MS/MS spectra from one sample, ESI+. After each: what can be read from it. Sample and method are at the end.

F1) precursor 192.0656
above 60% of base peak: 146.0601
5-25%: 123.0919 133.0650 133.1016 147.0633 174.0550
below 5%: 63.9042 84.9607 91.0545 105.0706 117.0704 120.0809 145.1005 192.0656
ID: [M+H]+ of C10H9NO3, probably (2-oxo-2,3-dihydro-1H-indol-3-yl)acetic acid, O=C(O)CC1C(O)=Nc2ccccc21. (p = 0.73). RT = 2.3 min.
Structure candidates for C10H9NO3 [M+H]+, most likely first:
- (2-oxo-2,3-dihydro-1H-indol-3-yl)acetic acid, O=C(O)CC1C(O)=Nc2ccccc21 73%
- 4-hydroxy-1,2-dihydroquinoline-2-carboxylic acid, O=C(O)C1C=C(O)c2ccccc2N1 3%
- something else 24%
Assigned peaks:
- 192.0656 = precursor
- 174.0550 = C10H8NO2+ (H2O lost)
- 146.0601 = C9H8NO+ (CH2O2 lost)
- 133.0650 = C9H9O+ (CHNO2 lost)
- 120.0809 = C8H10N+ (C2O3 lost)
- 105.0706 = C8H9+ (C2HNO3 lost)

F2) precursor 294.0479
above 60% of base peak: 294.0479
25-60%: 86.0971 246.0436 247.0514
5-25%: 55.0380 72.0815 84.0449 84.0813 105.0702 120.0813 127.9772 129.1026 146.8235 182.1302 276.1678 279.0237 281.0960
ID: By mass alone: 129.1026 C6H13N2O+, 86.0971 C5H12N+, 84.0813 C5H10N+, 84.0449 C4H6NO+, 72.0815 C4H10N+. Often a marker: 86.0971 (leucine or isoleucine immonium), 84.0813 (lysine or pipecolate immonium), 84.0449 (glutamate or glutamine fragment); isomers are possible. RT = 2.3 min

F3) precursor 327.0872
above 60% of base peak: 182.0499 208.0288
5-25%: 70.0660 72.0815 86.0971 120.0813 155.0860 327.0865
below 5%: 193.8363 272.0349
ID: Tentatively CSc1nc(NC(=O)NC(C(=O)O)C(C)O)c2[nH]cnc2n1 (C11H14N6O4S, [M+H]+). (p = 0.56). RT = 2.5 min.
Structure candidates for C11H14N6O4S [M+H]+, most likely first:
- CSc1nc(NC(=O)NC(C(=O)O)C(C)O)c2[nH]cnc2n1 56%
- something else 44%
Assigned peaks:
- 327.0865 = precursor
- 208.0288 = C7H6N5OS+ (C4H9NO3 lost)
- 182.0499 = C6H8N5S+ (C5H7NO4 lost)
- 120.0813 = C8H10N+
- 86.0971 = C5H12N+
- 72.0815 = C4H10N+
- 70.0660 = C4H8N+

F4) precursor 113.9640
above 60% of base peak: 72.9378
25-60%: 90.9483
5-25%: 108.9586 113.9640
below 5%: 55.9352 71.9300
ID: Reads as iron adduct ion (FeC2H4NO+). (p = 0.97). RT = 2.3 min

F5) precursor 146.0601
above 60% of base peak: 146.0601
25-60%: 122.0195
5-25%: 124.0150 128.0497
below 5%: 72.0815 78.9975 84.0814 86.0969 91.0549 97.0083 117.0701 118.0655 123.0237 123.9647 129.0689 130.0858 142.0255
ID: Ion formula C9H8NO+; adduct and structure open. Possibly formed in the source. RT = 2.3 min

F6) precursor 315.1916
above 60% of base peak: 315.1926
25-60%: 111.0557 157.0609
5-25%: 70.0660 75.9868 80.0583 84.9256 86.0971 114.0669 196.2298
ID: Best ion formula, uncertain: C15H27N2O5+. Another ion of the same compound would help confirm this. (p = 0.70). RT = 2.2 min.
Assigned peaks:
- 315.1926 = precursor
- 157.0609 = C6H9N2O3+ (C9H18O2 lost)
- 111.0557 = C5H7N2O+
- 86.0971 = C5H12N+
- 70.0660 = C4H8N+

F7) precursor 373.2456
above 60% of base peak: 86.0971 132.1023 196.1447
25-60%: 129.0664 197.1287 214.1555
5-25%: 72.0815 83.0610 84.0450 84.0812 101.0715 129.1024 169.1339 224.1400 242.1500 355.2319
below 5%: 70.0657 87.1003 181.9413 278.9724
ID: [M+H]+ of C17H32N4O5; a weak lead is Gln-Leu-Ile, CCC(C)C(NC(=O)C(CC(C)C)NC(=O)C(N)CCC(N)=O)C(=O)O or something close to it. (p = 0.52). RT = 2.5 min.
Structure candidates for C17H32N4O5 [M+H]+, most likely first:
- Gln-Ile-Leu, CCC(C)C(NC(=O)C(N)CCC(N)=O)C(=O)NC(CC(C)C)C(=O)O 8%
- Gln-Leu-Ile, CCC(C)C(NC(=O)C(CC(C)C)NC(=O)C(N)CCC(N)=O)C(=O)O 5%
- Gln-Leu-Leu, CC(C)CC(NC(=O)C(CC(C)C)NC(=O)C(N)CCC(N)=O)C(=O)O 5%
- something else 82%
Assigned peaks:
- 242.1500 = C11H20N3O3+ (C6H13NO2 lost)
- 224.1400 = C11H18N3O2+ (C6H15NO3 lost)
- 214.1555 = C10H20N3O2+ (C7H13NO3 lost)
- 197.1287 = C10H17N2O2+ (C7H16N2O3 lost)
- 196.1447 = C10H18N3O+ (C7H15NO4 lost)
- 169.1339 = C9H17N2O+
- 132.1023 = C6H14NO2+
- 129.1024 = C6H13N2O+
- 129.0664 = C5H9N2O2+
- 101.0715 = C4H9N2O+
- 86.0971 = C5H12N+
- 84.0812 = C5H10N+
- 84.0450 = C4H6NO+
- 83.0610 = C4H7N2+
- 72.0815 = C4H10N+
- 70.0657 = C4H8N+

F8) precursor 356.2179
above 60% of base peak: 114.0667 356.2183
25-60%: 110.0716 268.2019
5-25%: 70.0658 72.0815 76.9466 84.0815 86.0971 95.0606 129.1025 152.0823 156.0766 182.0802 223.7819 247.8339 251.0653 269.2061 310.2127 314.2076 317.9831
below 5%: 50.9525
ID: [M+H]+ of C17H29N3O5, probably N(alpha)-acetyl-N(tele)-(1,4-dihydroxynonan-3-yl)-histidine, CCCCCC(O)C(CCO)n1cnc(CC(NC(C)=O)C(=O)O)c1. (p = 0.74). RT = 2.3 min.
Structure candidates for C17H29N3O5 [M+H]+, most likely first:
- N(alpha)-acetyl-N(tele)-(1,4-dihydroxynonan-3-yl)-histidine, CCCCCC(O)C(CCO)n1cnc(CC(NC(C)=O)C(=O)O)c1 74%
- something else 26%
Assigned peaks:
- 356.2183 = precursor
- 314.2076 = C15H28N3O4+ (C2H2O lost)
- 310.2127 = C16H28N3O3+ (CH2O2 lost)
- 268.2019 = C14H26N3O2+ (C3H4O3 lost)
- 156.0766 = C6H10N3O2+
- 152.0823 = C7H10N3O+
- 129.1025 = C6H13N2O+
- 114.0667 = C4H8N3O+
- 110.0716 = C5H8N3+ histidine immonium
- 95.0606 = C5H7N2+
- 86.0971 = C5H12N+
- 84.0815 = C5H10N+
- 72.0815 = C4H10N+
- 70.0658 = C4H8N+

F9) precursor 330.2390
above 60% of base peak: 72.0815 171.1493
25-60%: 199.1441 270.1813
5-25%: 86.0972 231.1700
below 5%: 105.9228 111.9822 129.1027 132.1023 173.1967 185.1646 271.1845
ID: Ion C16H32N3O4+, likely [M+H]+ of C16H31N3O4; structure open. (p = 0.98). RT = 2.5 min.
Structure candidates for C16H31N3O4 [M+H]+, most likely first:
- Val-Val-Leu, CC(C)CC(NC(=O)C(NC(=O)C(N)C(C)C)C(C)C)C(=O)O 29%
- Val-Val-Ile, CCC(C)C(NC(=O)C(NC(=O)C(N)C(C)C)C(C)C)C(=O)O 18%
- something else 53%
Assigned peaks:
- 270.1813 = C13H24N3O3+ (C3H8O lost)
- 231.1700 = C11H23N2O3+ (C5H9NO lost)
- 199.1441 = C10H19N2O2+ (C6H13NO2 lost)
- 171.1493 = C9H19N2O+ (C7H13NO3 lost)
- 86.0972 = C5H12N+
- 72.0815 = C4H10N+

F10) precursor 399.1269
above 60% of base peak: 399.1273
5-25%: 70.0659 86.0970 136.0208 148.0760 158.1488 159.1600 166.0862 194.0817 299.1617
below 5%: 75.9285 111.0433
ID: [M+Na]+ of C17H20N4O6, probably Riboflavin, Cc1cc2nc3c(=O)[nH]c(=O)nc-3n(CC(O)C(O)C(O)CO)c2cc1C. A better scan would help confirm this. (p = 0.77). RT = 2.5 min.
Structure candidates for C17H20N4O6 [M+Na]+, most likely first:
- Riboflavin, Cc1cc2nc3c(=O)[nH]c(=O)nc-3n(CC(O)C(O)C(O)CO)c2cc1C 77%
- something else 23%
Assigned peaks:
- 399.1273 = precursor
- 194.0817 = C10H12NO3+
- 166.0862 = C9H12NO2+
- 148.0760 = C9H10NO+
- 86.0970 = C5H12N+
- 70.0659 = C4H8N+

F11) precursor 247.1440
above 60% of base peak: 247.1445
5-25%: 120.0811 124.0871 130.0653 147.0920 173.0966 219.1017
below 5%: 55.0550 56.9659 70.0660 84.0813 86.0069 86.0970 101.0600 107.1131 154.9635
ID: Best ion formula, uncertain: C14H19N2O2+. (p = 0.82). RT = 2.4 min.
Assigned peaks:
- 247.1445 = precursor
- 173.0966 = C12H13O+ (C2H6N2O lost)
- 147.0920 = C9H11N2+ (C5H8O2 lost)
- 130.0653 = C9H8N+ (C5H11NO2 lost)
- 120.0811 = C8H10N+ (C6H9NO2 lost)
- 101.0600 = C5H9O2+ (C9H10N2 lost)
- 86.0970 = C5H12N+ (C9H7NO2 lost)
- 84.0813 = C5H10N+ (C9H9NO2 lost)
- 70.0660 = C4H8N+ (C10H11NO2 lost)
- 55.0550 = C4H7+ (C10H12N2O2 lost)

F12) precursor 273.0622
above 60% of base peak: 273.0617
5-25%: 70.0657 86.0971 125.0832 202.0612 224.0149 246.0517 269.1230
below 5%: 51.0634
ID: Best ion formula, uncertain: C12H9N4O4+. A better scan would help confirm this. RT = 2.2 min

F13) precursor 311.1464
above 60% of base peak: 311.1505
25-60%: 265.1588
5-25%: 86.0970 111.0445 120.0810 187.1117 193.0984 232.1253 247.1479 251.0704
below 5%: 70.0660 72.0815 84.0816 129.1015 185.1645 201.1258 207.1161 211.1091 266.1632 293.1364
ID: Precursor loses H2O to 293.1364. By mass alone: 120.0810 C8H10N+, 111.0445 C6H7O2+, 86.0970 C5H12N+, 72.0815 C4H10N+. Often a marker: 120.0810 (phenylalanine immonium), 86.0970 (leucine or isoleucine immonium); isomers are possible. RT = 2.3 min

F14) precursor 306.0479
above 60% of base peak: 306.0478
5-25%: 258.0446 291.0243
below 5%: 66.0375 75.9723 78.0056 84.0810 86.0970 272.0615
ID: Precursor loses H2S to 272.0615, CH4S to 258.0446. By mass alone: 86.0970 C5H12N+, 84.0810 C5H10N+. Often a marker: 86.0970 (leucine or isoleucine immonium), 84.0810 (lysine or pipecolate immonium); isomers are possible. RT = 2.2 min

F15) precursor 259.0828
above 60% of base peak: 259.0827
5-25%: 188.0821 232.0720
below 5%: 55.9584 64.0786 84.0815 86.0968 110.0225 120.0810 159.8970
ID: Ion C12H11N4O3+, likely [M+H]+ of C12H10N4O3; structure open. A better scan would help confirm this. (p = 0.91). RT = 2.3 min.
Structure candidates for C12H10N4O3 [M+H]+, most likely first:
- 8-methoxy-7-methyl-1H-benzo[g]pteridine-2,4-dione, COc1cc2nc3[nH]c(=O)[nH]c(=O)c3nc2cc1C 9%
- 11-hydroxylumichrome, Cc1cc2nc3[nH]c(=O)[nH]c(=O)c3nc2cc1CO 6%
- something else 85%
Assigned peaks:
- 259.0827 = precursor
- 232.0720 = C11H10N3O3+ (HCN lost)
- 188.0821 = C10H10N3O+ (C2HNO2 lost)

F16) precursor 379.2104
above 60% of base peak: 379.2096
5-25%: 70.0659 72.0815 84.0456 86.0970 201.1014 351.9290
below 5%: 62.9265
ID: By mass alone: 86.0970 C5H12N+, 72.0815 C4H10N+. Often a marker: 86.0970 (leucine or isoleucine immonium); isomers are possible. RT = 2.4 min

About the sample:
Organism: Rattus norvegicus
Mass spectrometer: Q Exactive
Time: time point 2
Material: feces
Latitude and longitude as deposited: 42.06 N, 87.67 W
Extract: methanol-water methanol-water (1:1)
Method: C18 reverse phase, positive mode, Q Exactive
Treatment: control diet
Strain: Sprague Dawley
Project: ONR Primary - Stool and Plasma
